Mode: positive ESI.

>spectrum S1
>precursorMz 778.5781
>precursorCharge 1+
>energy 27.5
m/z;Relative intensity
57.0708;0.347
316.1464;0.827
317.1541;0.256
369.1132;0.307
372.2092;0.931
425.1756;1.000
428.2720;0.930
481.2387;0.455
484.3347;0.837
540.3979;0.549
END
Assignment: No confident formula. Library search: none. Retention 962 s.

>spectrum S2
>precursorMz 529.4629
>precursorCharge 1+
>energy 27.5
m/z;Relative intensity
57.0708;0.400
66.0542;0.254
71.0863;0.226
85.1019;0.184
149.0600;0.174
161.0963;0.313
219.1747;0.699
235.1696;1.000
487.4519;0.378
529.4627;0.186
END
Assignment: Losses from the precursor: C2H2O to 487.4519. Ion formula probably C35H61O3+. Retention 991 s.
Candidates, with the chance of each: CCCCCCCCCCCCCCCCCCOC(=O)CC(O)c1cc(C(C)(C)C)c(O)c(C(C)(C)C)c1 as [M+H-H2O]+ (0.30); CCCCCCCCCCCCCCCCCCOC(=O)C=Cc1cc(C(C)(C)C)c(O)c(C(C)(C)C)c1 as [M+H]+ (0.12); something else (0.58)

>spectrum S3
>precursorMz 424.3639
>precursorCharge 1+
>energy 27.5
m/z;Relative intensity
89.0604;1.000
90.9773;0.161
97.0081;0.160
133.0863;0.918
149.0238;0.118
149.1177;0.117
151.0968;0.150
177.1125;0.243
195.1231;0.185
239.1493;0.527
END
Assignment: Peaks explained: 239.1493 C10H23O6+, 195.1231 C8H19O5+. Likely Laureth-5, CCCCCCCCCCCCOCCOCCOCCOCCOCCO or a close isomer (C22H46O6, [M+NH4]+). Class: Organooxygen compounds. Retention 1070 s.
Candidates for C22H46O6 [M+NH4]+, with the chance of each: Laureth-5, CCCCCCCCCCCCOCCOCCOCCOCCOCCO (0.47); CCCCCCCCCCC(C)OCCOCCOCCOCCOCCO (0.17); CCCCCCCCCC(CC)OCCOCCOCCOCCOCCO (0.09); CCCCCCCC(CCCC)OCCOCCOCCOCCOCCO (0.04); something else (0.23)

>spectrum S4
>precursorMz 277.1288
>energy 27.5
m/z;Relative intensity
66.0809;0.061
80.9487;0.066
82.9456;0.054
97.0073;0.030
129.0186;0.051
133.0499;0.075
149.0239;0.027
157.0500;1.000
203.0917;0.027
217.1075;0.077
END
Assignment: Likely Triethyl citrate, CCOC(=O)CC(O)(CC(=O)OCC)C(=O)OCC (C12H20O7, [M+H]+). Class: Carboxylic acids and derivatives. Retention 1129 s.
Candidates for C12H20O7 [M+H]+, with the chance of each: Triethyl citrate, CCOC(=O)CC(O)(CC(=O)OCC)C(=O)OCC (0.87); something else (0.13)

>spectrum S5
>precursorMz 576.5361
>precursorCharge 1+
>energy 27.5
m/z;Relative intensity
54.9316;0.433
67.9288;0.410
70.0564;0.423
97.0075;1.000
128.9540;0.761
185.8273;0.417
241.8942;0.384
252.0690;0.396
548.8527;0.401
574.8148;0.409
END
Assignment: Reads as inorganic or metal-containing ion. Retention 1172 s.

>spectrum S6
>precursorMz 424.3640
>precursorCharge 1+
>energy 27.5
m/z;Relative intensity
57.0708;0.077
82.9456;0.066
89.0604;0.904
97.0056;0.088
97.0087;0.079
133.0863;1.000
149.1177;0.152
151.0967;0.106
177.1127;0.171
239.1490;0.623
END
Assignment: Likely Laureth-5, CCCCCCCCCCCCOCCOCCOCCOCCOCCO or a close isomer (C22H46O6, [M+NH4]+). Class: Organooxygen compounds. Retention 1183 s.
Candidates for C22H46O6 [M+NH4]+, with the chance of each: Laureth-5, CCCCCCCCCCCCOCCOCCOCCOCCOCCO (0.48); CCCCCCCCCCC(C)OCCOCCOCCOCCOCCO (0.17); CCCCCCCCCC(CC)OCCOCCOCCOCCOCCO (0.09); CCCCCCCC(CCCC)OCCOCCOCCOCCOCCO (0.04); something else (0.22)

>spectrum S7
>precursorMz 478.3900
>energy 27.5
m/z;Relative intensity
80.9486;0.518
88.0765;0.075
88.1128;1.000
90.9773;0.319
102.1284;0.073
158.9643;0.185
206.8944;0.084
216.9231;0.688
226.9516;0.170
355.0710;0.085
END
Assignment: Fragments with one fitting formula: 102.1284 C6H16N+, 88.1128 C5H14N+. No confident formula. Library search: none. The spectrum may be mixed. Retention 1204 s.

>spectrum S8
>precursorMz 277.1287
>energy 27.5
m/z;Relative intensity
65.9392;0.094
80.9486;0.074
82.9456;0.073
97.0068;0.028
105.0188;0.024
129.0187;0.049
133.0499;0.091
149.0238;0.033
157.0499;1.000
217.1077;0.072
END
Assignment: Likely Triethyl citrate, CCOC(=O)CC(O)(CC(=O)OCC)C(=O)OCC (C12H20O7, [M+H]+). Class: Carboxylic acids and derivatives. Retention 1206 s.
Candidates for C12H20O7 [M+H]+, with the chance of each: Triethyl citrate, CCOC(=O)CC(O)(CC(=O)OCC)C(=O)OCC (0.88); something else (0.12)

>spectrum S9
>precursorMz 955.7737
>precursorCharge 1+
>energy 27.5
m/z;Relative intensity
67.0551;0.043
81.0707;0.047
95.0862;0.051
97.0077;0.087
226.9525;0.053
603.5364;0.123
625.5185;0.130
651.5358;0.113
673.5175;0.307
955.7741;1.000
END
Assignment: Ion formula probably C61H104NaO6+. Retention 1214 s.

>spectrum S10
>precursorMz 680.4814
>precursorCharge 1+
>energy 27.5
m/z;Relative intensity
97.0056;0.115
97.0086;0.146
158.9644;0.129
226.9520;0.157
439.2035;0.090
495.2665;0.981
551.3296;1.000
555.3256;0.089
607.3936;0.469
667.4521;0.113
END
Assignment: Peaks explained: 607.3936 C38H56O4P+, 551.3296 C34H48O4P+, 495.2665 C30H40O4P+, 97.0056 CH6O3P+. [M+NH4]+ of C42H63O4P; best candidate, uncertain: Tris(2,4-di-tert-butylphenyl)phosphate, CC(C)(C)c1ccc(OP(=O)(Oc2ccc(C(C)(C)C)cc2C(C)(C)C)Oc2ccc(C(C)(C)C)cc2C(C)(C)C)c(C(C)(C)C)c1. Class: Organic phosphoric acids and derivatives. Retention 1222 s.
Candidates for C42H63O4P [M+NH4]+, with the chance of each: Tris(2,4-di-tert-butylphenyl)phosphate, CC(C)(C)c1ccc(OP(=O)(Oc2ccc(C(C)(C)C)cc2C(C)(C)C)Oc2ccc(C(C)(C)C)cc2C(C)(C)C)c(C(C)(C)C)c1 (0.62); something else (0.38)

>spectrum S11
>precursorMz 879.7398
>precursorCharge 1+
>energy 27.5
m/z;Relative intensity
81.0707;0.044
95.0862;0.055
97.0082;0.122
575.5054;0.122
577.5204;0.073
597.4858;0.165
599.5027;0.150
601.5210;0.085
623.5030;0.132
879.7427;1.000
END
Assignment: C55H100NaO6+; most likely C55H100O6 as [M+Na]+. No structure assigned. Class: Glycerolipids. A better scan would help confirm this. Retention 1243 s.

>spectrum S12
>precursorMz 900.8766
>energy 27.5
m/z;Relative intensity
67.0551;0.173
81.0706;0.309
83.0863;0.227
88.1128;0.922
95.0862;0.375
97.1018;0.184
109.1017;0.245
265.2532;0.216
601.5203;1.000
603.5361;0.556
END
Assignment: Fragments with one fitting formula: 109.1017 C8H13+, 95.0862 C7H11+, 88.1128 C5H14N+. No confident formula. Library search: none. The spectrum may be mixed. Retention 1243 s.

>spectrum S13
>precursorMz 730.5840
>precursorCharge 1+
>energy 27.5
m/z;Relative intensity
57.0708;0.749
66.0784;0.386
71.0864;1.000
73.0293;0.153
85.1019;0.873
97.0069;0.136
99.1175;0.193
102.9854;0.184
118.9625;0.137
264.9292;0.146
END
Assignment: Fragments with one fitting formula: 99.1175 C7H15+. No confident formula. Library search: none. Retention 1252 s.

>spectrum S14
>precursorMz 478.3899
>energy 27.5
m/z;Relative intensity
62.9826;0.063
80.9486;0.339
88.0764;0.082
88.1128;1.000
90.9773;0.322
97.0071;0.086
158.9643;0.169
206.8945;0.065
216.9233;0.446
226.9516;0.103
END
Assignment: Fragments with one fitting formula: 88.1128 C5H14N+, 88.0764 C4H10NO+. No confident formula. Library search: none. Retention 1329 s.

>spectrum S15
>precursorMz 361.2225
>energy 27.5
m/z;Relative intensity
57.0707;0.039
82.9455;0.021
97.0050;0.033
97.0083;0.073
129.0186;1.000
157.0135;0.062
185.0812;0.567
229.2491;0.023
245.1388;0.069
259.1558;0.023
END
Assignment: Likely Tributyl citrate, CCCCOC(=O)CC(O)(CC(=O)OCCCC)C(=O)OCCCC (C18H32O7, [M+H]+). Class: Carboxylic acids and derivatives. Retention 1335 s.
Candidates for C18H32O7 [M+H]+, with the chance of each: Tributyl citrate, CCCCOC(=O)CC(O)(CC(=O)OCCCC)C(=O)OCCCC (0.82); tris(2-methylpropyl) 2-hydroxypropane-1,2,3-tricarboxylate, CC(C)COC(=O)CC(O)(CC(=O)OCC(C)C)C(=O)OCC(C)C (0.05); something else (0.13)

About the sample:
Organism: Homo sapiens
MS platform: Thermo Q Exactive Orbitrap
Preparation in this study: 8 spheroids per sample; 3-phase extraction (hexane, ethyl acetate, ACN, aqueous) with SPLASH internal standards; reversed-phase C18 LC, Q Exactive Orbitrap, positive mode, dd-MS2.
Sample: strain: TERT-hWA; time: day 0; material: Adipocyte spheroids; method: hexane phase; reversed phase C18; positive mode; treatment: adipogenic differentiation cocktail; extract: hexane phase
Study: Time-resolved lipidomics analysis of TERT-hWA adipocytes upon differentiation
